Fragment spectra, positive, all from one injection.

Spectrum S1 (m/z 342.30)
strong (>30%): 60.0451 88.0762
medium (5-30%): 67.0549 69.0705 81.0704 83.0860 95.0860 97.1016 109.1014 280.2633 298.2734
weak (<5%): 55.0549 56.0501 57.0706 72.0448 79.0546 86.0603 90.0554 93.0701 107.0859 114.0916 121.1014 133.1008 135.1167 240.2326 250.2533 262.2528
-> Low-mass fragments fit 109.1014 C8H13+, 97.1016 C7H13+, 95.0860 C7H11+, 88.0762 C4H10NO+, 83.0860 C6H11+, 81.0704 C6H9+, 69.0705 C5H9+, 67.0549 C5H7+. Retention 320 s.

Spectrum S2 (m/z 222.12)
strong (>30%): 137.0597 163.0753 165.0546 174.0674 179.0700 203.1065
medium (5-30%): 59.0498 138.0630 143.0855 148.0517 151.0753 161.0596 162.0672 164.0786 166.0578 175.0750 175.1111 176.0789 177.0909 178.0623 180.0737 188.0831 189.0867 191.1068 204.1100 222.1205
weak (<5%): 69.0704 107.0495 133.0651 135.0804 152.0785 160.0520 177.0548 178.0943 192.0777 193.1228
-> The ion is C13H17O3+. What was isolated is the M+1 isotope of that ion. Retention 297 s.

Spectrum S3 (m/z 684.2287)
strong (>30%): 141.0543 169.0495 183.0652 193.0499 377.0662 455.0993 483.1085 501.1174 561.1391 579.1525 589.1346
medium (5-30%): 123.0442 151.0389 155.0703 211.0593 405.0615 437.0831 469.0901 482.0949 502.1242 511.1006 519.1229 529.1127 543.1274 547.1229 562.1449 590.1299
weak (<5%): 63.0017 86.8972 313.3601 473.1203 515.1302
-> Low-mass fragments fit 155.0703 C8H11O3+, 123.0442 C7H7O2+. Retention 302 s.

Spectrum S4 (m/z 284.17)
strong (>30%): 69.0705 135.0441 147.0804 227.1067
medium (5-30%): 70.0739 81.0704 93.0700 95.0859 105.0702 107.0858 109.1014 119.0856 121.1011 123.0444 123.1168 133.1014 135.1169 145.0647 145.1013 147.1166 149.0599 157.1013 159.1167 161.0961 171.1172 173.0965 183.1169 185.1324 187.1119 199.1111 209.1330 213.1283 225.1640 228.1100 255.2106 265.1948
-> Low-mass fragments fit 133.1014 C10H13+, 123.0444 C7H7O2+, 109.1014 C8H13+, 107.0858 C8H11+, 105.0702 C8H9+, 95.0859 C7H11+, 81.0704 C6H9+, 69.0705 C5H9+. Retention 320 s.

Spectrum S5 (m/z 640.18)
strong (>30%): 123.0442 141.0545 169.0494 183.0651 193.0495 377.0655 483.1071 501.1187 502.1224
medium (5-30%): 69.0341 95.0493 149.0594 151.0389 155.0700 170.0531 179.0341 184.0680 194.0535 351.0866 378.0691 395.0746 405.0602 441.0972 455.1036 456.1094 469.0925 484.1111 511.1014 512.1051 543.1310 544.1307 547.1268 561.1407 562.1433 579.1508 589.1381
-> Low-mass fragments fit 155.0700 C8H11O3+, 141.0545 C7H9O3+, 123.0442 C7H7O2+, 95.0493 C6H7O+, 69.0341 C4H5O+. Retention 308 s.

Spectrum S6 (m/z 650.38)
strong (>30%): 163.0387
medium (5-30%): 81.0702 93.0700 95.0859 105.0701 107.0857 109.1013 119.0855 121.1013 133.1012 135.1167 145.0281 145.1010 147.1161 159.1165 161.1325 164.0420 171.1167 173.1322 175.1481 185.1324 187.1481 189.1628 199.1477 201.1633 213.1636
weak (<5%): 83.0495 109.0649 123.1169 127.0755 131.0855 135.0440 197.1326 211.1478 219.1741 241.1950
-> Ion formula probably C39H53O8+. What was isolated is the M+1 isotope of that ion. Retention 301 s.

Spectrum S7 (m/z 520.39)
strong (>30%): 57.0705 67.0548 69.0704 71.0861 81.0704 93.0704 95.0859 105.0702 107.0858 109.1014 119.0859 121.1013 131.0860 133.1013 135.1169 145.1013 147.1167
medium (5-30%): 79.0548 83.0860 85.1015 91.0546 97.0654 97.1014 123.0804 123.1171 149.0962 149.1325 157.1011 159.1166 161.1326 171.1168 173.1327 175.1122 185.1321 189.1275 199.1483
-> Low-mass fragments fit 147.1167 C11H15+, 133.1013 C10H13+, 107.0858 C8H11+, 105.0702 C8H9+, 95.0859 C7H11+, 93.0704 C7H9+, 81.0704 C6H9+, 67.0548 C5H7+. Retention 302 s.

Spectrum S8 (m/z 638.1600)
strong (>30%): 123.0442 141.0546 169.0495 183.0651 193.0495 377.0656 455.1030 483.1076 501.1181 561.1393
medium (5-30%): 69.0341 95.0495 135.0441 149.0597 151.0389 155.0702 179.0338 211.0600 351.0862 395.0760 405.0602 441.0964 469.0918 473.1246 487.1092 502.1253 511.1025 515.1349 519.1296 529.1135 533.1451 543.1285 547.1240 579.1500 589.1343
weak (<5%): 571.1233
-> Low-mass fragments fit 155.0702 C8H11O3+, 141.0546 C7H9O3+, 123.0442 C7H7O2+, 95.0495 C6H7O+, 69.0341 C4H5O+. Retention 303 s.

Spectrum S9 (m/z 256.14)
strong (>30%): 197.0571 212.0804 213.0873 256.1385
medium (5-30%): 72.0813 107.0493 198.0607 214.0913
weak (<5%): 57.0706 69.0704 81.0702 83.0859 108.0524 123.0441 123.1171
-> Low-mass fragments fit 72.0813 C4H10N+. Retention 330 s.

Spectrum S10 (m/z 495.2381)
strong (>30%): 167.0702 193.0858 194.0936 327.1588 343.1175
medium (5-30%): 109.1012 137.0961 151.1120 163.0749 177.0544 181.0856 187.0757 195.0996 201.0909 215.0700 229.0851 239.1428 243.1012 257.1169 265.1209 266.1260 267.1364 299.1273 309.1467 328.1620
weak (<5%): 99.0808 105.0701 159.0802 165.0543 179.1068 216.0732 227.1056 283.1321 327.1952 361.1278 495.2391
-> Low-mass fragments fit 151.1120 C10H15O+, 137.0961 C9H13O+, 109.1012 C8H13+. Retention 306 s.

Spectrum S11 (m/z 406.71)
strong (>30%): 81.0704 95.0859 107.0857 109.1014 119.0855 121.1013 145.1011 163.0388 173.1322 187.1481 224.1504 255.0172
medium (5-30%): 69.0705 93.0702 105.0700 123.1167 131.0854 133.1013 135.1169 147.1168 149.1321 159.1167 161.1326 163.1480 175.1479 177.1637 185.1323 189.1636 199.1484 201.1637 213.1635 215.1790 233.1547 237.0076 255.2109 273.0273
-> Low-mass fragments fit 173.1322 C13H17+, 145.1011 C11H13+, 133.1013 C10H13+, 119.0855 C9H11+, 109.1014 C8H13+, 107.0857 C8H11+, 95.0859 C7H11+, 81.0704 C6H9+. Retention 317 s.

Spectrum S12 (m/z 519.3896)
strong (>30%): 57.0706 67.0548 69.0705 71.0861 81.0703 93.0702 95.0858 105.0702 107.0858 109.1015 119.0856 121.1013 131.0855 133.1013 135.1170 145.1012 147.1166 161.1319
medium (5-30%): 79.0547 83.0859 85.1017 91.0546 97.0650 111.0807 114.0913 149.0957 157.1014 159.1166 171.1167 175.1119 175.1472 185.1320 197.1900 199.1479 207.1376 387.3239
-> Low-mass fragments fit 147.1166 C11H15+, 133.1013 C10H13+, 119.0856 C9H11+, 107.0858 C8H11+, 105.0702 C8H9+, 95.0858 C7H11+, 93.0702 C7H9+, 81.0703 C6H9+. Retention 301 s.

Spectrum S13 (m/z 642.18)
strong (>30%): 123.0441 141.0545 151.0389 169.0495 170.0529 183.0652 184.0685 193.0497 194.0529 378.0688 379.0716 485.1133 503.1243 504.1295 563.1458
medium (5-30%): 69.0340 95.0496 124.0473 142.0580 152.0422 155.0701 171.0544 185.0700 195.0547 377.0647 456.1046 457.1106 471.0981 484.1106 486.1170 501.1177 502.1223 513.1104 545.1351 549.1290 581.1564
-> Low-mass fragments fit 155.0701 C8H11O3+, 141.0545 C7H9O3+, 123.0441 C7H7O2+, 95.0496 C6H7O+, 69.0340 C4H5O+. Retention 302 s.

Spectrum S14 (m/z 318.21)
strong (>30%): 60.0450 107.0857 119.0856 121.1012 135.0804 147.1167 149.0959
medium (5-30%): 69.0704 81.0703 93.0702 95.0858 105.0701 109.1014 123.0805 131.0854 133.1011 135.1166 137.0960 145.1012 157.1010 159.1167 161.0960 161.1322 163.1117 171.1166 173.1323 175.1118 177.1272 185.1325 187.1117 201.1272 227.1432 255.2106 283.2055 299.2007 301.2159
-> Low-mass fragments fit 109.1014 C8H13+, 107.0857 C8H11+, 105.0701 C8H9+, 95.0858 C7H11+, 93.0702 C7H9+, 81.0703 C6H9+, 69.0704 C5H9+, 60.0450 C2H6NO+. Retention 289 s.

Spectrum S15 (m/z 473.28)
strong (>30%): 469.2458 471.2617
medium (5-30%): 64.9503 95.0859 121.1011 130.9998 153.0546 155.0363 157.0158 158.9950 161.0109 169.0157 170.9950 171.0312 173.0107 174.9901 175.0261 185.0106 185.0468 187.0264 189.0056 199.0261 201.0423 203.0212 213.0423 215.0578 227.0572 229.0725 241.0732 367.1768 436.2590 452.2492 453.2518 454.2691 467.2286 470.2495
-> Low-mass fragments fit 153.0546 C8H9O3+, 95.0859 C7H11+. Retention 326 s.

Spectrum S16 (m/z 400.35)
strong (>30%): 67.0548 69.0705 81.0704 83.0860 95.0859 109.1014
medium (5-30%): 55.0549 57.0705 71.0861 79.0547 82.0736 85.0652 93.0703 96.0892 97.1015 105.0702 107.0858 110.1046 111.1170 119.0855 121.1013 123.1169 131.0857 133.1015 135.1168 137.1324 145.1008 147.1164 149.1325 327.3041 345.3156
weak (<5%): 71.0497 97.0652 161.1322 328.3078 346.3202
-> C24H47O4+; most likely C24H46O4 as [M+H]+. No structure assigned. What was isolated is the M+1 isotope of that ion. Retention 326 s.

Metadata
Organism or sample type: Euphorbiaceae
Acquired on: Q-Exactive Plus
Preparation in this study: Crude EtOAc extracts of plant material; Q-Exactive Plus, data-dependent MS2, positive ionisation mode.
Setting: New Caledonia
Material: plant crude extract
Method: Q-Exactive Plus, ddMS2, positive mode
Extract: ethyl acetate
Study: New Caledonian Euphorbiaceae part1
